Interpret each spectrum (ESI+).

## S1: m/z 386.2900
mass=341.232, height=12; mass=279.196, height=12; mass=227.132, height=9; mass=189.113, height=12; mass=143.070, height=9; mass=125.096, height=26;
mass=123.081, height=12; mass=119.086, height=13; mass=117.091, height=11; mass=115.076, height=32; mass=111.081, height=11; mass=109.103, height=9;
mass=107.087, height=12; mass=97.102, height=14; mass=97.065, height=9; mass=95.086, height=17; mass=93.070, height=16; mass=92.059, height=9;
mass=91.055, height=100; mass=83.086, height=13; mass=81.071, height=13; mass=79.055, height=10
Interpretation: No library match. Ranked ion formulas (unconfirmed): C21H40NO5+ 0.76. If C21H40NO5+: main product ions: 341.232 C19H33O5+, 189.113 C9H17O4+, 143.070 C7H11O3+, 119.086 C9H11+, 117.091 C6H13O2+, 115.076 C6H11O2+, 111.081 C7H11O+, 97.102 C7H13+, 97.065 C6H9O+, 95.086 C7H11+, 93.070 C7H9+, 91.055 C7H7+, 83.086 C6H11+, 79.055 C6H7+. Losses from the precursor: C2H7N to 341.232. RT = 276 s

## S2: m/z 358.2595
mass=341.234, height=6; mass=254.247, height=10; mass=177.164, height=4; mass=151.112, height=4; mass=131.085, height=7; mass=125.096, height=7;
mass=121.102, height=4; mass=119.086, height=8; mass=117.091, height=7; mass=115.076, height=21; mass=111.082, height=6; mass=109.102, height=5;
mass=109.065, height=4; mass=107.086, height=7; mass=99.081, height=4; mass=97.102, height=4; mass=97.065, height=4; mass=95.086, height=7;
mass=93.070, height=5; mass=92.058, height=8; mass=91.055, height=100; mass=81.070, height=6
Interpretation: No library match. Ranked ion formulas (unconfirmed): C19H36NO5+ 0.80. If C19H36NO5+: fragment formulas: 341.234 C19H33O5+, 254.247 C16H32NO+, 177.164 C13H21+, 131.085 C10H11+, 119.086 C9H11+, 117.091 C6H13O2+, 115.076 C6H11O2+, 109.102 C8H13+, 107.086 C8H11+, 99.081 C6H11O+, 97.065 C6H9O+, 95.086 C7H11+, 93.070 C7H9+, 91.055 C7H7+, 81.070 C6H9+. RT = 277 s

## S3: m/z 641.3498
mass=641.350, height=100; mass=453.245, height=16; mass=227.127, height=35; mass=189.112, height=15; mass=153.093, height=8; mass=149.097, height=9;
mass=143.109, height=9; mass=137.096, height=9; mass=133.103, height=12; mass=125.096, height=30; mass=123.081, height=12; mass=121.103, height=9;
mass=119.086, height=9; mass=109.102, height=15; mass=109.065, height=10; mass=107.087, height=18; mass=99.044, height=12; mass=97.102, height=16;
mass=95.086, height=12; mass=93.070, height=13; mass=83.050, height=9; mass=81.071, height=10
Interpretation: Ion formula probably C31H54NaO12+. RT = 279 s.
Annotated peaks: m/z 83.050 C5H7O+ | m/z 93.070 C7H9+ | m/z 95.086 C7H11+ | m/z 97.102 C7H13+ | m/z 99.044 C5H7O2+ | m/z 109.065 C7H9O+ | m/z 109.102 C8H13+ | m/z 119.086 C9H11+ | m/z 137.096 C9H13O+ | m/z 149.097 C10H13O+ | m/z 189.112 C9H17O4+ | m/z 227.127 C12H19O4+ | m/z 453.245 C22H38NaO8+ (C9H16O4 lost) | m/z 641.350 C31H54NaO12+ precursor

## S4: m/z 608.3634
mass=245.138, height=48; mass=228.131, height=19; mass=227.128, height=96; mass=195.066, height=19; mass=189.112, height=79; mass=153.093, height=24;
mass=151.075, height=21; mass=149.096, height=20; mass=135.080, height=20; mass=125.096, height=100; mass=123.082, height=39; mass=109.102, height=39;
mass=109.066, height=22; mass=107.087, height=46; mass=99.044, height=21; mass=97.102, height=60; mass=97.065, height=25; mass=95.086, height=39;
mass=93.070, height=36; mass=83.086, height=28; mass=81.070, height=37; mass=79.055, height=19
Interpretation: Ion formula probably C29H54NO12+. RT = 281 s.
Annotated peaks: m/z 79.055 C6H7+ | m/z 81.070 C6H9+ | m/z 83.086 C6H11+ | m/z 93.070 C7H9+ | m/z 95.086 C7H11+ | m/z 97.065 C6H9O+ | m/z 97.102 C7H13+ | m/z 99.044 C5H7O2+ | m/z 109.102 C8H13+ | m/z 149.096 C10H13O+ | m/z 151.075 C9H11O2+ | m/z 189.112 C9H17O4+ | m/z 195.066 C10H11O4+ | m/z 227.128 C12H19O4+ | m/z 245.138 C12H21O5+

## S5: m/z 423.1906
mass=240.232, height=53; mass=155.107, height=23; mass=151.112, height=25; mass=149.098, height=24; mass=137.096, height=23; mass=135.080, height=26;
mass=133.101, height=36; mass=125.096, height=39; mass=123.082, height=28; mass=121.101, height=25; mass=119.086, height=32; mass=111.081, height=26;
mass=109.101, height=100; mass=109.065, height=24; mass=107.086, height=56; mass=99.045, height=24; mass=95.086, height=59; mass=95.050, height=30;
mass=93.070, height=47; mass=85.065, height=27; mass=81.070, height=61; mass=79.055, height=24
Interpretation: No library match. Formula: undetermined. Fragments with one fitting formula: 155.107 C9H15O2+, 151.112 C10H15O+, 137.096 C9H13O+, 133.101 C10H13+, 121.101 C9H13+, 119.086 C9H11+, 111.081 C7H11O+, 109.101 C8H13+, 109.065 C7H9O+, 107.086 C8H11+, 99.045 C5H7O2+, 95.086 C7H11+, 95.050 C6H7O+, 93.070 C7H9+, 85.065 C5H9O+, 81.070 C6H9+, 79.055 C6H7+. RT = 287 s

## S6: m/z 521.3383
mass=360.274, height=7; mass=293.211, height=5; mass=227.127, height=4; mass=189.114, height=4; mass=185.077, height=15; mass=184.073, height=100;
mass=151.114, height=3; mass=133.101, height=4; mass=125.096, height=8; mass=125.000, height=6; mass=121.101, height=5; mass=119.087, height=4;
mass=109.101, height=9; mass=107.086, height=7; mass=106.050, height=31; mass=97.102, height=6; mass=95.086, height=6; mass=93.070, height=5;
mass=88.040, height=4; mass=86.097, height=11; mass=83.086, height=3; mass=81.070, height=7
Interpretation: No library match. Formula: undetermined. Fragments with one fitting formula: 109.101 C8H13+, 107.086 C8H11+, 106.050 C3H8NO3+, 97.102 C7H13+, 95.086 C7H11+, 93.070 C7H9+, 86.097 C5H12N+, 81.070 C6H9+. RT = 302 s

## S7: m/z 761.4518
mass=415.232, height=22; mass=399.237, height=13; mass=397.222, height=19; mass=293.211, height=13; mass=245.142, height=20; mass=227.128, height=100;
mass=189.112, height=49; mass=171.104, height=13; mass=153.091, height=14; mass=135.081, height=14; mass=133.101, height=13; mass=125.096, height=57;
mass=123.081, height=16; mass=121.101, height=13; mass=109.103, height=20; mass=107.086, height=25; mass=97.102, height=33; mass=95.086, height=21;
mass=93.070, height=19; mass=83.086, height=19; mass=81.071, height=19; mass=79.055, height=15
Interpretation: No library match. Formula: undetermined. Fragments with one fitting formula: 133.101 C10H13+, 121.101 C9H13+, 107.086 C8H11+, 97.102 C7H13+, 95.086 C7H11+, 93.070 C7H9+, 83.086 C6H11+, 81.071 C6H9+, 79.055 C6H7+. RT = 306 s

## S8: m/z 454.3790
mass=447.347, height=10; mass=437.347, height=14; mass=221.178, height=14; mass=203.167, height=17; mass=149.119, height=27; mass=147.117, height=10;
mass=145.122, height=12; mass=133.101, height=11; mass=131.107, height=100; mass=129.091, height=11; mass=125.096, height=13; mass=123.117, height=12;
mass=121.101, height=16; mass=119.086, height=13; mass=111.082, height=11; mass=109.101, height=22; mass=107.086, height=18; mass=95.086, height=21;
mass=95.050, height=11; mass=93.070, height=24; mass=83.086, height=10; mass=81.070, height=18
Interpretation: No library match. Formula: undetermined. Fragments with one fitting formula: 147.117 C11H15+, 133.101 C10H13+, 131.107 C7H15O2+, 129.091 C7H13O2+, 123.117 C9H15+, 121.101 C9H13+, 119.086 C9H11+, 109.101 C8H13+, 107.086 C8H11+, 95.086 C7H11+, 95.050 C6H7O+, 93.070 C7H9+, 83.086 C6H11+, 81.070 C6H9+. RT = 309 s

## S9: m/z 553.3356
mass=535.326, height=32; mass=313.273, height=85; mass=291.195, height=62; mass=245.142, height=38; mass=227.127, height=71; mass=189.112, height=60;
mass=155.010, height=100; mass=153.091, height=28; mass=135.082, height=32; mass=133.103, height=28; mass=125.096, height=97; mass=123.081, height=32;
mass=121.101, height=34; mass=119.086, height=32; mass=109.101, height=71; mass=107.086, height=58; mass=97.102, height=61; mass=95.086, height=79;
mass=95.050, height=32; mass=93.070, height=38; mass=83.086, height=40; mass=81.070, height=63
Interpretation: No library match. Ranked ion formulas (unconfirmed): C28H50NaO9+ 0.13. Losses from the precursor: H2O to 535.326. Fragments with one fitting formula: 121.101 C9H13+, 119.086 C9H11+, 109.101 C8H13+, 107.086 C8H11+, 97.102 C7H13+, 95.086 C7H11+, 95.050 C6H7O+, 93.070 C7H9+, 83.086 C6H11+, 81.070 C6H9+. RT = 310 s

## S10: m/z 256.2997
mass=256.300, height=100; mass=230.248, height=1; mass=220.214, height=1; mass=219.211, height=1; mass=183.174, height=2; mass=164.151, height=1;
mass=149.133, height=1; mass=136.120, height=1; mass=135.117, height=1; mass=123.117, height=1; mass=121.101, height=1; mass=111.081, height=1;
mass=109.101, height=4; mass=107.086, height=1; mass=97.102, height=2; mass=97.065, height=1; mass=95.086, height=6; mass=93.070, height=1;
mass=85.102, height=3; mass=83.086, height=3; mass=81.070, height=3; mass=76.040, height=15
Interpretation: Ion formula C17H38N+; adduct and structure open. RT = 316 s

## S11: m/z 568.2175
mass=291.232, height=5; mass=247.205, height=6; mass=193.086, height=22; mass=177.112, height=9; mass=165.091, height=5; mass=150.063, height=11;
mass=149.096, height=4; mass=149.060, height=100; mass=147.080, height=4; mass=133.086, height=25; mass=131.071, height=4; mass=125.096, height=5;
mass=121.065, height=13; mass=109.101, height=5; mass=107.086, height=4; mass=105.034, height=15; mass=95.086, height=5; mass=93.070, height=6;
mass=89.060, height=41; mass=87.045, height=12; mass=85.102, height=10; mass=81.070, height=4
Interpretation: Ion C30H34NO10+, likely [M+NH4]+ of C30H30O10; structure open. RT = 318 s.
Ranked candidates for C30H30O10 [M+NH4]+: 0.18 O=C(OCCOCCOC(=O)c1ccccc1C(=O)OCCOCCOC(=O)c1ccccc1)c1ccccc1 (in silico) | 0.82 none of these
Annotated peaks: m/z 81.070 C6H9+ | m/z 85.102 C6H13+ | m/z 87.045 C4H7O2+ | m/z 89.060 C4H9O2+ | m/z 93.070 C7H9+ | m/z 95.086 C7H11+ | m/z 105.034 C7H5O+ | m/z 107.086 C8H11+ | m/z 109.101 C8H13+ | m/z 121.065 C8H9O+ | m/z 133.086 C6H13O3+ | m/z 147.080 C10H11O+ | m/z 149.060 C9H9O2+ | m/z 165.091 C10H13O2+ | m/z 177.112 C8H17O4+ | m/z 193.086 C11H13O3+ | m/z 247.205 C17H27O+

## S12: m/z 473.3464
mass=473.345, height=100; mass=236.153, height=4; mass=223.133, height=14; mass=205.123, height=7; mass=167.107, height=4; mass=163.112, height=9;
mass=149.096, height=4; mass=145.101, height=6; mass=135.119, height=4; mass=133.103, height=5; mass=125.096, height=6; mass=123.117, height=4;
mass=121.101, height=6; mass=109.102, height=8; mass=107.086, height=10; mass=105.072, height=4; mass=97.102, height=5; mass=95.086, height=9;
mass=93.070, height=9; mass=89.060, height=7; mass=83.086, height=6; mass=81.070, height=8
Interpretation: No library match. Formula: undetermined. Fragments with one fitting formula: 163.112 C11H15O+, 149.096 C10H13O+, 145.101 C11H13+, 123.117 C9H15+, 121.101 C9H13+, 109.102 C8H13+, 107.086 C8H11+, 97.102 C7H13+, 95.086 C7H11+, 93.070 C7H9+, 89.060 C4H9O2+, 83.086 C6H11+, 81.070 C6H9+. Possible markers: 89.060 (polyethylene glycol unit). RT = 321 s

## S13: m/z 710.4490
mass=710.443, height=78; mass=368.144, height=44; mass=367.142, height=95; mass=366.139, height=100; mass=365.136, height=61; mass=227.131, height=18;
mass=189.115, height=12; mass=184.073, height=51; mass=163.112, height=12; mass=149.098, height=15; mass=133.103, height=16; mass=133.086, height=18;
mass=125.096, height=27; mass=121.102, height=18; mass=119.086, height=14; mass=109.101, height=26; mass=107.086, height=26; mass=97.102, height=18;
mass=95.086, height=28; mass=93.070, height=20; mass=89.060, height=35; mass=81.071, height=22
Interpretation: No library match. Formula: undetermined. Fragments with one fitting formula: 163.112 C11H15O+, 133.086 C6H13O3+, 121.102 C9H13+, 119.086 C9H11+, 109.101 C8H13+, 107.086 C8H11+, 97.102 C7H13+, 95.086 C7H11+, 93.070 C7H9+, 89.060 C4H9O2+, 81.071 C6H9+. Possible markers: 133.086 (polyethylene glycol unit), 89.060 (polyethylene glycol unit). RT = 321 s

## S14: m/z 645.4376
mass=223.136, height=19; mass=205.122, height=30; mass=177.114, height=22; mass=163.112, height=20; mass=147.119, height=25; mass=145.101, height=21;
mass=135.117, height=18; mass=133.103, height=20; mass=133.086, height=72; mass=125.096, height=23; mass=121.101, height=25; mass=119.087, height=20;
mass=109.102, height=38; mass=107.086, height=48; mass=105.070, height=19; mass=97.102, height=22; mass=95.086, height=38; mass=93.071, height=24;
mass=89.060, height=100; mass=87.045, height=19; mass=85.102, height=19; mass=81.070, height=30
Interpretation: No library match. Formula: undetermined. Fragments with one fitting formula: 145.101 C11H13+, 135.117 C10H15+, 133.086 C6H13O3+, 121.101 C9H13+, 109.102 C8H13+, 107.086 C8H11+, 105.070 C8H9+, 97.102 C7H13+, 95.086 C7H11+, 89.060 C4H9O2+, 87.045 C4H7O2+, 85.102 C6H13+, 81.070 C6H9+. Possible markers: 133.086 (polyethylene glycol unit), 89.060 (polyethylene glycol unit). RT = 322 s

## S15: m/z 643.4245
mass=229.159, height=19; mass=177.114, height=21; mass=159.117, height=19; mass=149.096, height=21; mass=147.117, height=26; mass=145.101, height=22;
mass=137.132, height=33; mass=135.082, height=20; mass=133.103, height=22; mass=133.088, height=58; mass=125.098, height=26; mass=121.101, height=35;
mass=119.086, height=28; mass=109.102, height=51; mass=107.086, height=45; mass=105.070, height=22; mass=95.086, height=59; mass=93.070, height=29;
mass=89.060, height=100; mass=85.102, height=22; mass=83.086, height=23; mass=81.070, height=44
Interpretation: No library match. Formula: undetermined. Fragments with one fitting formula: 159.117 C12H15+, 149.096 C10H13O+, 147.117 C11H15+, 145.101 C11H13+, 137.132 C10H17+, 121.101 C9H13+, 119.086 C9H11+, 109.102 C8H13+, 107.086 C8H11+, 105.070 C8H9+, 95.086 C7H11+, 93.070 C7H9+, 89.060 C4H9O2+, 85.102 C6H13+, 83.086 C6H11+, 81.070 C6H9+. Possible markers: 89.060 (polyethylene glycol unit). RT = 323 s

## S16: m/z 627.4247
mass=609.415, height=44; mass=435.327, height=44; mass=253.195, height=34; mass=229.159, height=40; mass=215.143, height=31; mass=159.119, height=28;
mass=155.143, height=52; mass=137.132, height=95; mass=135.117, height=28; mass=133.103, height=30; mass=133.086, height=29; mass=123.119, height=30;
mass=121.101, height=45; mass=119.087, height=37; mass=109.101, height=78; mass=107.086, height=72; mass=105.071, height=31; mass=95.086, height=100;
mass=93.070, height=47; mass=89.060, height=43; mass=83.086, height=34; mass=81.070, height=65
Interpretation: Ion formula probably C38H59O7+. RT = 326 s.
Annotated peaks: m/z 81.070 C6H9+ | m/z 83.086 C6H11+ | m/z 93.070 C7H9+ | m/z 95.086 C7H11+ | m/z 107.086 C8H11+ | m/z 109.101 C8H13+ | m/z 121.101 C9H13+ | m/z 135.117 C10H15+ | m/z 137.132 C10H17+ | m/z 155.143 C10H19O+ | m/z 215.143 C15H19O+ | m/z 229.159 C16H21O+ | m/z 253.195 C19H25+ | m/z 435.327 C30H43O2+ (C8H16O5 lost) | m/z 609.415 C38H57O6+ (H2O lost)

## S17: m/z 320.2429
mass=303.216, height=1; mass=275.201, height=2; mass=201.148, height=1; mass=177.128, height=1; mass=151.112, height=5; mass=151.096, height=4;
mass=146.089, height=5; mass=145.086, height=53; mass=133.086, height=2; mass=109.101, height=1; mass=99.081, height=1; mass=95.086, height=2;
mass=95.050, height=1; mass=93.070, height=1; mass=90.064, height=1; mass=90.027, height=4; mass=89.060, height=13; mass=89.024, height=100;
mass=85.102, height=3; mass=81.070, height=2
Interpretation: Tentatively dibutyl 2-butoxybutanedioate, CCCCOC(=O)CC(OCCCC)C(=O)OCCCC (C16H30O5, [M+NH4]+). RT = 333 s.
Ranked candidates for C16H30O5 [M+NH4]+: 0.52 dibutyl 2-butoxybutanedioate, CCCCOC(=O)CC(OCCCC)C(=O)OCCCC | 0.15 bis(2-methylpropyl) 2-(2-methylpropoxy)butanedioate, CC(C)COC(=O)CC(OCC(C)C)C(=O)OCC(C)C | 0.04 bis(2-methylpropyl) 2-butoxybutanedioate, CCCCOC(CC(=O)OCC(C)C)C(=O)OCC(C)C | 0.29 none of these
Annotated peaks: m/z 89.024 C3H5O3+ | m/z 89.060 C4H9O2+ | m/z 145.086 C7H13O3+ (C9H21NO2 lost) | m/z 151.112 C10H15O+ (C6H19NO4 lost)

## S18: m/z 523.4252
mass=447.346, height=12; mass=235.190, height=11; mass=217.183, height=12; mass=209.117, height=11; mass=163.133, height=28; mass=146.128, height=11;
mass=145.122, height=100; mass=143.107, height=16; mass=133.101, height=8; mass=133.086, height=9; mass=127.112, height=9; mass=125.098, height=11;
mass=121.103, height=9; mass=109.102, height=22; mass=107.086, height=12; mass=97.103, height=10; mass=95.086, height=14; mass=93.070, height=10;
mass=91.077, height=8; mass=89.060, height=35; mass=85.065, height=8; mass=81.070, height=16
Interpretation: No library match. Formula: undetermined. Fragments with one fitting formula: 163.133 C8H19O3+, 133.101 C10H13+, 133.086 C6H13O3+, 109.102 C8H13+, 107.086 C8H11+, 95.086 C7H11+, 93.070 C7H9+, 89.060 C4H9O2+, 85.065 C5H9O+, 81.070 C6H9+. Possible markers: 89.060 (polyethylene glycol unit). RT = 335 s

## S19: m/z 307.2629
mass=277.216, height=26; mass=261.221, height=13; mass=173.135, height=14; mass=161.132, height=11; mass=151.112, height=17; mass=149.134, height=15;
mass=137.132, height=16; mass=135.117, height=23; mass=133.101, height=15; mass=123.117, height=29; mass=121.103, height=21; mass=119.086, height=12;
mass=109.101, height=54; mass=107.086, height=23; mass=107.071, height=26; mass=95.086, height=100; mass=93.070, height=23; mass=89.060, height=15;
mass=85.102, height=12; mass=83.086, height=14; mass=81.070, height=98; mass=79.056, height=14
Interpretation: Ion C20H35O2+, likely [M+H]+ of C20H34O2; structure open. Class: Fatty Acyls. RT = 338 s.
Annotated peaks: m/z 81.070 C6H9+ | m/z 83.086 C6H11+ | m/z 85.102 C6H13+ | m/z 93.070 C7H9+ | m/z 95.086 C7H11+ | m/z 107.086 C8H11+ | m/z 109.101 C8H13+ (C12H22O2 lost) | m/z 119.086 C9H11+ (C11H24O2 lost) | m/z 123.117 C9H15+ (C11H20O2 lost) | m/z 133.101 C10H13+ (C10H22O2 lost) | m/z 135.117 C10H15+ (C10H20O2 lost) | m/z 137.132 C10H17+ (C10H18O2 lost) | m/z 151.112 C10H15O+ (C10H20O lost) | m/z 161.132 C12H17+ (C8H18O2 lost) | m/z 261.221 C18H29O+ (C2H6O lost) | m/z 277.216 C18H29O2+ (C2H6 lost)

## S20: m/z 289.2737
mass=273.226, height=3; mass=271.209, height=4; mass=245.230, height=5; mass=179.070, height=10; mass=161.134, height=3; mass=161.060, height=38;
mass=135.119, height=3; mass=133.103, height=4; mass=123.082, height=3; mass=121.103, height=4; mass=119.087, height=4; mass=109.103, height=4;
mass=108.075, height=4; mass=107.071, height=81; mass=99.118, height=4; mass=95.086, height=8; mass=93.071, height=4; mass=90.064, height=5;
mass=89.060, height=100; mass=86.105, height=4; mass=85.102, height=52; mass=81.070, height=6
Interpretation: Ion formula probably C17H37O3+. This spectrum alone may not be enough to confirm it. RT = 339 s.
Annotated peaks: m/z 81.070 C6H9+ | m/z 85.102 C6H13+ | m/z 95.086 C7H11+ (C10H26O3 lost) | m/z 107.071 C4H11O3+ (C13H26 lost)

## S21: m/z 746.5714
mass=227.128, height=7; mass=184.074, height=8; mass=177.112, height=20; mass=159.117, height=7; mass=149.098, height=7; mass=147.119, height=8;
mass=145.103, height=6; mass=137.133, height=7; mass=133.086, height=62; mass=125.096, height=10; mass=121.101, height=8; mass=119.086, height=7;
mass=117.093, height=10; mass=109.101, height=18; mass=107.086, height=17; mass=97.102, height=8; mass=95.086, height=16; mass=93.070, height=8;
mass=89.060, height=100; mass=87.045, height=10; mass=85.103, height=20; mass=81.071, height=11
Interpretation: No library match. Formula: undetermined. Fragments with one fitting formula: 159.117 C12H15+, 137.133 C10H17+, 133.086 C6H13O3+, 121.101 C9H13+, 119.086 C9H11+, 109.101 C8H13+, 107.086 C8H11+, 97.102 C7H13+, 95.086 C7H11+, 93.070 C7H9+, 89.060 C4H9O2+, 87.045 C4H7O2+. Possible markers: 133.086 (polyethylene glycol unit), 89.060 (polyethylene glycol unit). RT = 339 s

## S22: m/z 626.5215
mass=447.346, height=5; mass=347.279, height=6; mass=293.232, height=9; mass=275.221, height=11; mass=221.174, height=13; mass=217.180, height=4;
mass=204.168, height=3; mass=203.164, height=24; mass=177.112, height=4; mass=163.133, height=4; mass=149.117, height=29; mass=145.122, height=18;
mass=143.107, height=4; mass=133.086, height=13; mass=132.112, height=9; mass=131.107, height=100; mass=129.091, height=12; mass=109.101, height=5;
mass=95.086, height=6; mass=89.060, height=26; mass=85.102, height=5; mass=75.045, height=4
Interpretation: Ion formula probably C33H72NO9+. RT = 340 s.
Annotated peaks: m/z 85.102 C6H13+ | m/z 95.086 C7H11+ | m/z 109.101 C8H13+ | m/z 129.091 C7H13O2+ | m/z 131.107 C7H15O2+ | m/z 145.122 C8H17O2+ | m/z 149.117 C7H17O3+ | m/z 163.133 C8H19O3+ | m/z 203.164 C11H23O3+ | m/z 217.180 C12H25O3+ | m/z 221.174 C11H25O4+ | m/z 275.221 C15H31O4+ | m/z 293.232 C15H33O5+

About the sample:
Species: Homo sapiens
Mass spectrometer: Q Exactive
Preparation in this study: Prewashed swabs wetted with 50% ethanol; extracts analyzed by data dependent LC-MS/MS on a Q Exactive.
Extract: 50% ethanol swab
Material: skin and surface swab
Dataset: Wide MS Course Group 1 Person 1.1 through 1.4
